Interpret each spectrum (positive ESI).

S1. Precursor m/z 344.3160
85.1027 3
93.0697 4 C7H9+
96.0826 5
99.0445 4
99.0791 3
109.0986 7
171.1138 3
173.1303 4
185.0785 3
187.1152 4
210.1515 4
225.2202 7 C15H29O+ (C5H13NO2 lost)
242.2533 4
243.2533 6
259.1714 4
273.2595 3
276.2697 4
278.2818 21 C19H36N+ (CH6O3 lost)
291.0651 4
291.2763 10
306.2809 3
308.2942 100 C20H38NO+ (2 H2O lost)
309.2977 27
311.3756 3
325.2184 5
326.3069 30 C20H40NO2+ (H2O lost)
327.3076 11
344.3189 19 precursor
Identity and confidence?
The ion is C20H42NO3+. This scan alone may not settle the call. RT 5.4 min.

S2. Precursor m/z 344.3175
95.0887 5
109.1013 4 C8H13+
135.0627 5
137.0946 7
168.0518 7
171.0969 5
189.1104 6
205.1653 5
225.2223 4 C15H29O+ (C5H13NO2 lost)
242.2514 6
251.0826 4
267.2028 6
276.2619 8
278.2777 10
290.2864 5
292.2750 6
306.2780 7
308.2954 100 C20H38NO+ (2 H2O lost)
308.6704 5
309.2451 5
309.2941 41
325.2546 7
326.2692 5
326.3095 16
327.3116 7
328.3093 4
342.2289 4
344.3151 47 precursor
What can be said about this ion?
Tentative composition C20H42NO3+. RT 5.4 min.

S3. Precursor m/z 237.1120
95.0540 9
95.0844 4 C7H11+ (C6H6O4 lost)
101.0571 14
109.0665 18
113.0554 10
119.0479 100 C8H7O+ (C5H10O3 lost)
125.0282 9
219.0995 9
237.1089 39
Best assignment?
The ion is C13H17O4+. Class: Benzene and substituted derivatives. This scan alone may not settle the call. RT 5.5 min.

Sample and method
Organism or sample type: Homo sapiens
MS platform: maXis
Preparation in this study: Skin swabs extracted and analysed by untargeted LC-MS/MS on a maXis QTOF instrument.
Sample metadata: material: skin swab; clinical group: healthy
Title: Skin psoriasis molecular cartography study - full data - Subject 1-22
